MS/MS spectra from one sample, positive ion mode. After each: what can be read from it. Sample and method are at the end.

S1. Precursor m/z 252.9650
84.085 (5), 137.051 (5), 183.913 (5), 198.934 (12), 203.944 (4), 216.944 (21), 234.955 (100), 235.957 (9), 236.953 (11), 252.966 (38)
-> Reads as inorganic or metal-containing ion. Confidence 0.80. tR 1.0 min.

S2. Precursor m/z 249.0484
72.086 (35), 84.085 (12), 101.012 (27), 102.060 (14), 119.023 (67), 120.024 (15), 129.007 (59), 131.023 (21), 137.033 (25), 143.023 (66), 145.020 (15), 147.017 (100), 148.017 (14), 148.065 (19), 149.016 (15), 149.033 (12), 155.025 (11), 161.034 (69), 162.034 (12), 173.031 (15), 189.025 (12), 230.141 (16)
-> Probably not a sample metabolite as such: calcium adduct ion, CaC11H14N2Cl+. Confidence 0.58. tR 0.4 min.

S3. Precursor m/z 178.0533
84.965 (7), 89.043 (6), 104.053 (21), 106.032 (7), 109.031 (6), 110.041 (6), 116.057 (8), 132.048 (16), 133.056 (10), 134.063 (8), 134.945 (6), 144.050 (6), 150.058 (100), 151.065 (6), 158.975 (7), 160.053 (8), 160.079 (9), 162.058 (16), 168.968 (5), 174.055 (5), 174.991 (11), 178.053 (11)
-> The ion is C6H12NO3S+. tR 0.9 min.

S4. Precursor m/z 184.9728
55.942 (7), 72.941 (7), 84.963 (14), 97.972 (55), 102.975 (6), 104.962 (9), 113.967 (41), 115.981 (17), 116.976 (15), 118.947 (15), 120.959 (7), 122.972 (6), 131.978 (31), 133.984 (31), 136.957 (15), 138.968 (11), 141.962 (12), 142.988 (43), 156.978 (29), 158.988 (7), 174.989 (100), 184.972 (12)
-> Reads as inorganic or metal-containing ion. Confidence 0.80. tR 0.1 min.

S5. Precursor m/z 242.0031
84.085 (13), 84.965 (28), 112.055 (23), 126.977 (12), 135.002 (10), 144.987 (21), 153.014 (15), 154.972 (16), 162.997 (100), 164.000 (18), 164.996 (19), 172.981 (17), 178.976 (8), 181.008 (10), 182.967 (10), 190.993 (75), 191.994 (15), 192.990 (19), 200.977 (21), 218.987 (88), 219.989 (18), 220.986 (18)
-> Reads as inorganic or metal-containing ion. Confidence 0.80. tR 0.3 min.

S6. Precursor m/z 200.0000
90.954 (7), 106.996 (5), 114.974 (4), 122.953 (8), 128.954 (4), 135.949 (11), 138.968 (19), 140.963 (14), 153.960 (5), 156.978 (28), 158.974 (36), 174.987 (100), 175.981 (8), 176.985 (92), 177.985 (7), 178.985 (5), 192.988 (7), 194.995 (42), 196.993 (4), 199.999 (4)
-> Reads as inorganic or metal-containing ion. Confidence 0.80. tR 0.1 min.

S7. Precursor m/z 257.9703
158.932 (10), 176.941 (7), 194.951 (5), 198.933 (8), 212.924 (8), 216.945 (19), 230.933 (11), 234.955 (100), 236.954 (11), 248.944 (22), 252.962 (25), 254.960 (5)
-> Reads as inorganic or metal-containing ion. Confidence 0.80. tR 0.0 min.

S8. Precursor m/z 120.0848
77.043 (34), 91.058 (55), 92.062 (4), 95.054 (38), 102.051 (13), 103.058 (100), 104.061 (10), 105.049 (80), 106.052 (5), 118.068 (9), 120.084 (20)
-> Best ion formula, uncertain: C5H14NS+. This spectrum alone may not be enough to confirm it. Confidence 0.79. tR 0.9 min.
Assigned peaks: 77.043 = C3H9S+ (C2H5N lost) | 91.058 = C4H11S+ (CH3N lost) | 103.058 = C5H11S+ (NH3 lost) | 120.084 = C5H14NS+ precursor

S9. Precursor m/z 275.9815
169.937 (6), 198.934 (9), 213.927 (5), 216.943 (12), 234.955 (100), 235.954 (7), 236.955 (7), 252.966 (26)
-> Reads as inorganic or metal-containing ion. Confidence 0.80. tR 0.1 min.

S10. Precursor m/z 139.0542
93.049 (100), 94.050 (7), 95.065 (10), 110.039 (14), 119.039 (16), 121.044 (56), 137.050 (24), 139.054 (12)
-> Tentative formulas, best first: C3H11N2O2S+ (37% of fragment height). Top candidate: [M+H]+ of C3H10N2O2S. Assuming C3H11N2O2S+: peaks explained: 121.044 C3H9N2OS+, 93.049 C2H9N2S+. Mass differences fit H2O to 121.044, CO2 to 95.065, CH2O2 to 93.049. tR 0.4 min.

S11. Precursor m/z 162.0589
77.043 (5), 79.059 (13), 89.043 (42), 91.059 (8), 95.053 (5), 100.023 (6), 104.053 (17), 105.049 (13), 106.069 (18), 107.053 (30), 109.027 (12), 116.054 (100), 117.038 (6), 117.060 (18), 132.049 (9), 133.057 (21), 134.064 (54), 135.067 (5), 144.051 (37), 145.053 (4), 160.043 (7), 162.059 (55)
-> Best ion formula, uncertain: C6H12NO2S+. A better scan would help confirm this. Confidence 0.87. tR 0.8 min.
Assigned peaks: 77.043 = C3H9S+ (C3H3NO2 lost) | 89.043 = C4H9S+ (C2H3NO2 lost) | 91.059 = C4H11S+ (C2HNO2 lost) | 100.023 = C4H6NS+ (C2H6O2 lost) | 104.053 = C4H10NS+ (C2H2O2 lost) | 106.069 = C4H12NS+ (C2O2 lost) | 107.053 = C4H11OS+ (C2HNO lost) | 116.054 = C5H10NS+ (CH2O2 lost) | 117.038 = C5H9OS+ (CH3NO lost) | 132.049 = C5H10NOS+ (CH2O lost) | 134.064 = C5H12NOS+ (CO lost) | 162.059 = C6H12NO2S+ precursor

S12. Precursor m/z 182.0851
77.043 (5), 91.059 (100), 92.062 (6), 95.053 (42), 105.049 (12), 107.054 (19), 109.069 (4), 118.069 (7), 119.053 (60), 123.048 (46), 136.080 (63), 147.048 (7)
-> Tentative formulas, best first: C6H16NO3S+ (68% of fragment height). Top candidate: [M+H]+ of C6H15NO3S. Assuming C6H16NO3S+: peaks explained: 147.048 C6H11O2S+, 136.080 C5H14NOS+, 123.048 C4H11O2S+, 119.053 C5H11OS+, 118.069 C5H12NS+, 107.054 C4H11OS+, 91.059 C4H11S+, 77.043 C3H9S+. Mass differences fit CH2O2 to 136.080, C2H5NO2 to 107.054. tR 0.5 min.

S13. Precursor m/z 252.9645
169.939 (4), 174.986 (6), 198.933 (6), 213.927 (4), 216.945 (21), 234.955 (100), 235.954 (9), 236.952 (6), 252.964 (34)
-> Reads as inorganic or metal-containing ion. Confidence 0.80. tR 0.0 min.

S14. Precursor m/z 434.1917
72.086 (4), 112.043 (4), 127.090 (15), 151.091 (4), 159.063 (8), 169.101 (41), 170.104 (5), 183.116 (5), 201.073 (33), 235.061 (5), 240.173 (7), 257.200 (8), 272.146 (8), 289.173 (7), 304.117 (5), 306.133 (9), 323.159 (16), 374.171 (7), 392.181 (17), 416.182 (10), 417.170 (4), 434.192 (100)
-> Ion C17H32N5O4S2+, likely [M+H]+ of C17H31N5O4S2; structure open. Confidence 0.85. tR 1.0 min.
Assigned peaks: 151.091 = C5H15N2OS+ | 169.101 = C13H13+ | 240.173 = C12H22N3O2+ | 289.173 = C12H25N4O2S+ | 304.117 = C12H22N3O2S2+ | 306.133 = C12H24N3O2S2+ | 323.159 = C12H27N4O2S2+ | 374.171 = C15H28N5O2S2+ (C2H4O2 lost) | 392.181 = C15H30N5O3S2+ (C2H2O lost) | 416.182 = C17H30N5O3S2+ (H2O lost) | 434.192 = C17H32N5O4S2+ precursor

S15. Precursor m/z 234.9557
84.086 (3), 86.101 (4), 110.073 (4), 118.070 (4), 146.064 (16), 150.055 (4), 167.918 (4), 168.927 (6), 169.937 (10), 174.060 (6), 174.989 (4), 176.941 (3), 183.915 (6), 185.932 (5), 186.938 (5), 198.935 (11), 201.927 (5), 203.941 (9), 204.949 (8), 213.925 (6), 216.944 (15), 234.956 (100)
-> Reads as inorganic or metal-containing ion. A better scan would help confirm this. Confidence 0.78. tR 1.0 min.

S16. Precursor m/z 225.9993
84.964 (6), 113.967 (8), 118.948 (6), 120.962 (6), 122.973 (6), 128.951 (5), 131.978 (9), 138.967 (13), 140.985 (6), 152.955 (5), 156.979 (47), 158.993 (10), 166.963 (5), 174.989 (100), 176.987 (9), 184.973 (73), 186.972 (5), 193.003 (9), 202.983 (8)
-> Reads as inorganic or metal-containing ion. Confidence 0.80. tR 0.1 min.

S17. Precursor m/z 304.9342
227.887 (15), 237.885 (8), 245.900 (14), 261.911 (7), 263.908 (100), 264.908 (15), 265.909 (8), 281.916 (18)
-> Reads as inorganic or metal-containing ion. Confidence 0.80. tR 0.1 min.

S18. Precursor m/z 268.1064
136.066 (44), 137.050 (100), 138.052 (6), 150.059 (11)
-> Best ion formula, uncertain: C10H14N5O4+. A better scan would help confirm this. Some main peaks are unassigned, so the spectrum may be mixed. tR 0.7 min.

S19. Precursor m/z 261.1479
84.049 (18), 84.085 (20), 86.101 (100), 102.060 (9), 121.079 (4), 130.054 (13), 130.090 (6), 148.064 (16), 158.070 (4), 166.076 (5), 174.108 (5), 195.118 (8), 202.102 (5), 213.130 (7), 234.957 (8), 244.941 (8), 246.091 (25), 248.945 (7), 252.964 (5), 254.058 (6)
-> Best ion formula, uncertain: C11H21N2O5+. A better scan would help confirm this. Some main peaks are unassigned, so the spectrum may be mixed. tR 0.7 min.

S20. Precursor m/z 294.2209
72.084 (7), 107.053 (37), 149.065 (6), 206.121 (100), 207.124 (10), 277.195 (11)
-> Best ion formula, uncertain: C16H28N3O2+. A better scan would help confirm this. Some main peaks are unassigned, so the spectrum may be mixed. tR 1.0 min.

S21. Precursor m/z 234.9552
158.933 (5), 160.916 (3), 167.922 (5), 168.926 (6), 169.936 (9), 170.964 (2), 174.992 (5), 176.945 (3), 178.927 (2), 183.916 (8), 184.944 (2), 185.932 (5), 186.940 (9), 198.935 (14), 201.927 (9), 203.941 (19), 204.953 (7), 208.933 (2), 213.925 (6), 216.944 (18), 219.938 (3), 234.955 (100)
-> Reads as inorganic or metal-containing ion. Confidence 0.80. tR 0.0 min.

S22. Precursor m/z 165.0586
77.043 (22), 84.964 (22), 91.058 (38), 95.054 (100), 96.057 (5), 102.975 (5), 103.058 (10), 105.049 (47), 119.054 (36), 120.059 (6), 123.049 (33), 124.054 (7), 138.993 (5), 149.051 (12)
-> Reads as inorganic or metal-containing ion. A better scan would help confirm this. Confidence 0.71. tR 0.5 min.

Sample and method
Acquired on: impact
This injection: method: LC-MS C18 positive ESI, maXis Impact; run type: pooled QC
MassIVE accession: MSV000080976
